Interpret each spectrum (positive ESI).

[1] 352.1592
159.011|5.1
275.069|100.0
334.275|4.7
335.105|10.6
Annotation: Composition C14H26NO9+; not identified further. A better scan would help confirm this. Some main peaks are unassigned, so the spectrum may be mixed. Eluted at 4.5 min.

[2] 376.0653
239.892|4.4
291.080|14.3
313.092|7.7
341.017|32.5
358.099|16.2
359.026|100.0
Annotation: Formula candidates: C15H14ClF3N3O3+ (score 0.18, explains 66%). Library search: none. Eluted at 3.8 min.

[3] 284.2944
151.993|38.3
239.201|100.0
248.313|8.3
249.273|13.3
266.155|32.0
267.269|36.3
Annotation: Best ion formula, uncertain: C18H38NO+. Eluted at 3.6 min.

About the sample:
Sample origin: Mus musculus
MS platform: LTQ Orbitrap Velos
Study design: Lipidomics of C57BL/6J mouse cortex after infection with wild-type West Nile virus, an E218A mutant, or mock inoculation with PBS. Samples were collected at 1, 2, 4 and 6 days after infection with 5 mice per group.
Material: brain cortex
Method: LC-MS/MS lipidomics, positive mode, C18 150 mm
Strain: C57BL/6J
Time: 1 days
Treatment: mock (PBS)
Extract: MPLEx chloroform/methanol, lipid phase
Data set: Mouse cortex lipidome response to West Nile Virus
